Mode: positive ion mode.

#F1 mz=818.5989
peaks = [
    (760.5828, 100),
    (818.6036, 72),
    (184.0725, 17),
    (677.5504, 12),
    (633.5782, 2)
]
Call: Best ion formula, uncertain: C48H85NO7P+. A better scan would help confirm this. It comes off at 6.8 min.

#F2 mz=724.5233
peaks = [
    (724.5258, 100, "C41H75NO7P+ (precursor)"),
    (361.2732, 36, "C23H37O3+"),
    (364.2590, 21, "C18H39NO4P+"),
    (583.5026, 14),
    (484.2809, 3, "C25H43NO6P+"),
    (706.5129, 2, "C41H73NO6P+ (H2O lost)"),
    (203.1767, 2),
    (266.2833, 2, "C18H36N+"),
    (279.2703, 2),
    (269.2277, 1),
    (438.3012, 1),
    (330.2761, 1)
]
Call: Tentatively the lipid PE O-36:5 (C41H74NO7P, [M+H]+). It comes off at 6.8 min.

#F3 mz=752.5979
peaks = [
    (611.5262, 100, "C37H71O6+ (C7H11NO2 lost)"),
    (362.2742, 100),
    (391.2782, 57),
    (363.2767, 56, "C22H37NO3+•"),
    (361.2723, 46, "C23H37O3+"),
    (572.5344, 46),
    (390.2773, 36, "C27H36NO+"),
    (388.2923, 31),
    (392.2790, 30, "C23H38NO4+"),
    (262.2548, 22),
    (389.2961, 21),
    (387.2879, 19, "C25H39O3+"),
    (590.5488, 17, "C38H72NO3+ (C6H10O5 lost)"),
    (365.2672, 15, "C22H37O4+"),
    (734.5283, 13),
    (610.5157, 12),
    (364.2573, 11),
    (574.5480, 10, "C42H70+•"),
    (485.2800, 9),
    (560.5443, 8),
    (366.2682, 7),
    (609.5227, 5, "C41H69O3+ (C3H13NO5 lost)"),
    (511.3010, 5),
    (486.2819, 5)
]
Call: Likely formula C44H81NO8 ([M+H]+, ion C44H82NO8+). Class: Sphingolipids. It comes off at 6.8 min.

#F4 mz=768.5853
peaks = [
    (627.5316, 100, "C41H71O4+ (C3H12NO3P lost)"),
    (184.0722, 16, "C5H15NO4P+"),
    (760.5785, 15)
]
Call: Likely formula C44H82NO7P ([M+H]+, ion C44H83NO7P+). It comes off at 6.8 min.

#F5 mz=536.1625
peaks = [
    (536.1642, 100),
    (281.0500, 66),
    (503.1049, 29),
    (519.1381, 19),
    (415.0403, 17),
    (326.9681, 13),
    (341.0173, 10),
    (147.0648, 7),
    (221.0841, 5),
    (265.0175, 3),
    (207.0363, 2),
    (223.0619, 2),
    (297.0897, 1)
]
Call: Likely siloxane background ion. It comes off at 6.9 min.

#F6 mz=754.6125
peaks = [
    (736.6071, 100, "C44H82NO7+ (H2O lost)"),
    (574.5546, 47, "C38H72NO2+ (C6H12O6 lost)"),
    (754.6160, 45, "C44H84NO8+ (precursor)"),
    (262.2534, 25, "C18H32N+"),
    (556.5444, 14, "C38H70NO+ (C6H14O7 lost)"),
    (592.5638, 8, "C38H74NO3+ (C6H10O5 lost)"),
    (613.5422, 3),
    (280.2639, 3),
    (558.5609, 2),
    (544.5444, 2)
]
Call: Tentatively the lipid HexCer 38:2;O2 (C44H83NO8, [M+H]+). It comes off at 6.9 min.

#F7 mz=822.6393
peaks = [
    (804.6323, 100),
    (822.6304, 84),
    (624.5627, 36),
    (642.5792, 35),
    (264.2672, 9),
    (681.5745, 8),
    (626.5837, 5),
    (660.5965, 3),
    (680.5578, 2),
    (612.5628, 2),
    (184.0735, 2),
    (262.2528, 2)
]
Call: Precursor loses H2O to 804.6323, C6H12O6 to 642.5792. Formula: undetermined. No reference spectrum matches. It comes off at 7.0 min.

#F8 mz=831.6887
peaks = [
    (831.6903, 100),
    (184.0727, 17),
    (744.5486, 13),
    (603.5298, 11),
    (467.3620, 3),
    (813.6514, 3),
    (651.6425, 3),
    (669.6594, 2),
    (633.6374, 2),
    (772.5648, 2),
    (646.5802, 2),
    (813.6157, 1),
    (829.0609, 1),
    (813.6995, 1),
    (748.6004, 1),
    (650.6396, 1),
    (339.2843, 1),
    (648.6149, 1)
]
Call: Best ion formula, uncertain: C47H96N2O7P+. It comes off at 7.0 min.

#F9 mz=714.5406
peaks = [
    (714.5408, 100, "C40H77NO7P+ (precursor)"),
    (339.2893, 75, "C21H39O3+"),
    (376.2613, 42),
    (573.5229, 37, "C38H69O3+ (C2H8NO4P lost)"),
    (325.2741, 34, "C20H37O3+"),
    (390.2769, 19),
    (462.2949, 6, "C23H45NO6P+"),
    (696.5251, 5),
    (448.2830, 2),
    (278.2843, 2),
    (291.2685, 2),
    (265.2535, 2)
]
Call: Best ion formula, uncertain: C40H77NO7P+. It comes off at 7.0 min.

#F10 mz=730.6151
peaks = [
    (568.5650, 100, "C36H74NO3+ (C6H10O5 lost)"),
    (550.5546, 60, "C36H72NO2+ (C6H12O6 lost)"),
    (730.6160, 47, "C42H84NO8+ (precursor)"),
    (284.2943, 10, "C18H38NO+"),
    (532.5432, 3),
    (302.3055, 3),
    (266.2837, 3),
    (712.6069, 2)
]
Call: Likely the lipid HexCer 36:0;O2 (C42H83NO8, [M+H]+). It comes off at 7.0 min.

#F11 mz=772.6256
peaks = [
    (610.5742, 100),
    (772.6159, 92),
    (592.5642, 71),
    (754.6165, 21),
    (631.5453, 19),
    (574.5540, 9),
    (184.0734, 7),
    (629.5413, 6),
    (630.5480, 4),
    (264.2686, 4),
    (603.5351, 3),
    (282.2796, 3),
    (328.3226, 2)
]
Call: Precursor loses H2O to 754.6165, C6H10O5 to 610.5742, C6H12O6 to 592.5642. Formula: undetermined. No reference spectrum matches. It comes off at 7.1 min.

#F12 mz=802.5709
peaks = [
    (802.5730, 100, "C47H81NO7P+ (precursor)"),
    (413.3024, 14),
    (415.3188, 13, "C27H43O3+"),
    (661.5516, 10),
    (390.2740, 7, "C20H41NO4P+"),
    (388.2585, 6, "C20H39NO4P+"),
    (640.6259, 2),
    (622.6074, 2, "C44H78O+•"),
    (744.5477, 1, "C45H77O6P+•"),
    (387.2924, 1, "C28H37N+•"),
    (536.3118, 1, "C29H47NO6P+"),
    (389.3043, 1, "C25H41O3+"),
    (603.5206, 1),
    (184.0738, 1, "C5H15NO4P+"),
    (767.6154, 1),
    (538.3278, 1, "C29H49NO6P+"),
    (784.5779, 1),
    (416.2874, 1),
    (464.3136, 1),
    (785.6089, 1)
]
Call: Best ion formula, uncertain: C47H81NO7P+. Class: Glycerophospholipids. It comes off at 7.1 min.

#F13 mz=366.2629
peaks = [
    (88.1129, 100, "C5H14N+"),
    (366.2610, 18, "C21H36NO4+ (precursor)")
]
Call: Best ion formula, uncertain: C21H36NO4+. A better scan would help confirm this. It comes off at 7.1 min.

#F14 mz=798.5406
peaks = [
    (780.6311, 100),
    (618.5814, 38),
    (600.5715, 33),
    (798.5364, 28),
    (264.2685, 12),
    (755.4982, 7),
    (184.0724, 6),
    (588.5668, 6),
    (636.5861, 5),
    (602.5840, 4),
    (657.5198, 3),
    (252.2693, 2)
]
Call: Composition C45H78NNaO7P+; not identified further. Another ion of the same compound would help confirm this. It comes off at 7.2 min.

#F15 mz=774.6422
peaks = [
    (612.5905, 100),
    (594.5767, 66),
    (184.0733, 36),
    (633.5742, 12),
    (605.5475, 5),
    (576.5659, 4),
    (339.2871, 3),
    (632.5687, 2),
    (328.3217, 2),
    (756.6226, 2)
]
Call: Precursor loses C6H10O5 to 612.5905, C6H12O6 to 594.5767. Formula: undetermined. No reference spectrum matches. It comes off at 7.5 min.

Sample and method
Organism: Mus musculus
Treatment: high-fat diet
Strain: C57BL/6
Time: 16 weeks of age
Material: sciatic nerve
Title: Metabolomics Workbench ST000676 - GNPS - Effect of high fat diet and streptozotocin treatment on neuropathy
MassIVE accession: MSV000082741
